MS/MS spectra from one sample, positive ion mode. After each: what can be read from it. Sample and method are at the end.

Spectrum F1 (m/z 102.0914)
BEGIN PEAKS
56.0498: 42 <C3H6N+ (loss of C2H6O)>
57.0702: 20 <C4H9+ (loss of CH3NO)>
58.0654: 23 <C3H8N+ (loss of C2H4O)>
59.0607: 100
60.0447: 9 <C2H6NO+ (loss of C3H6)>
72.0809: 6 <C4H10N+ (loss of CH2O)>
74.0965: 15 <C4H12N+ (loss of CO)>
84.0808: 20 <C5H10N+ (loss of H2O)>
85.0284: 8
102.0914: 58 <C5H12NO+ (precursor)>
END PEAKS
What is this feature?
The ion is C5H12NO+. Estimated probability 1.00. Retention 675 s.

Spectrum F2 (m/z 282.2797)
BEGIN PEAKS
57.0702: 15 <C4H9+>
69.0700: 25 <C5H9+>
81.0699: 15 <C6H9+>
83.0856: 21 <C6H11+ (loss of C12H25NO)>
84.0809: 10 <C5H10N+ (loss of C13H26O)>
95.0855: 15 <C7H11+ (loss of C11H25NO)>
97.1012: 24 <C7H13+ (loss of C11H23NO)>
109.1009: 11 <C8H13+ (loss of C10H23NO)>
242.0764: 76
282.2789: 100 <C18H36NO+ (precursor)>
END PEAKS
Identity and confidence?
The ion is C18H36NO+. May be an in-source fragment. Estimated probability 0.99. Retention 675 s.

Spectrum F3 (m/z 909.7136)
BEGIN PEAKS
67.0544: 16 <C5H7+>
81.0699: 20 <C6H9+>
93.0699: 10 <C7H9+>
95.0856: 20 <C7H11+>
109.1012: 12 <C8H13+>
333.2034: 10 <C18H30NaO4+>
335.2190: 30 <C18H32NaO4+>
629.4742: 11 <C37H66NaO6+>
653.4740: 17 <C39H66NaO6+>
909.7141: 100 <C55H98NaO8+ (precursor)>
END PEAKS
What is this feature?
Tentative composition C55H98NaO8+. Retention 676 s.

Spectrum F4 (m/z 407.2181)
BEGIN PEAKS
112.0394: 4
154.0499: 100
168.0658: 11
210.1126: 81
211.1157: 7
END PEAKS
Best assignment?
Tentative formulas, best first: C21H31N2O6+ 0.47. By mass alone: 168.0658 C8H10NO3+, 154.0499 C7H8NO3+. Retention 678 s.

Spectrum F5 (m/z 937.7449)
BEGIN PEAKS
67.0544: 5 <C5H7+>
81.0699: 5 <C6H9+>
83.0855: 4 <C6H11+>
95.0855: 5 <C7H11+>
335.2191: 18 <C18H32NaO4+>
337.2352: 4 <C18H34NaO4+>
655.4897: 19 <C39H68NaO6+>
656.4921: 5
657.5049: 5 <C39H70NaO6+>
937.7443: 100 <C57H102NaO8+ (precursor)>
END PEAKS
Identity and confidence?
Tentative composition C57H102NaO8+. Retention 680 s.

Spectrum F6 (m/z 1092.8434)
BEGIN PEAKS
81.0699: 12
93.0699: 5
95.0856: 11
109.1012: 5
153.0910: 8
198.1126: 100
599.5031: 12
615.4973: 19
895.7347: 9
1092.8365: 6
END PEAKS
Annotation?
By mass alone: 153.0910 C9H13O2+, 109.1012 C8H13+, 95.0856 C7H11+, 93.0699 C7H9+, 81.0699 C6H9+. Retention 681 s.

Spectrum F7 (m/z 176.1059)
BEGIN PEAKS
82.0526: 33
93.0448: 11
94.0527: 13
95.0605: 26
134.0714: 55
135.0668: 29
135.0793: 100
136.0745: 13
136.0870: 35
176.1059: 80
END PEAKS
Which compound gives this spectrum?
By mass alone: 136.0870 C7H10N3+, 135.0668 C6H7N4+, 134.0714 C7H8N3+. Retention 683 s.

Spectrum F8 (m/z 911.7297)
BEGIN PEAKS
67.0544: 9 <C5H7+>
81.0699: 14 <C6H9+>
95.0856: 14 <C7H11+>
335.2193: 28
412.1584: 10
484.2136: 10
629.4753: 12 <C34H65N2O8+>
654.4775: 8
655.4886: 20 <C36H67N2O8+>
911.7300: 100 <C52H99N2O10+ (precursor)>
END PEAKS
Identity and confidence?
Tentative composition C52H99N2O10+. Estimated probability 0.58. Retention 687 s.

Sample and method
Source: Alternaria
Mass spectrometer: Q Exactive
Preparation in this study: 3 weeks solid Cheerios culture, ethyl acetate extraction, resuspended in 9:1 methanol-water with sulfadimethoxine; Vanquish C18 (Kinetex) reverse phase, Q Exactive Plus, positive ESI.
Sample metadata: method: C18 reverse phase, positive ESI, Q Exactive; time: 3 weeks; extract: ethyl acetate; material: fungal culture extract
Study: Chemical and Genetic Fungal Diversity
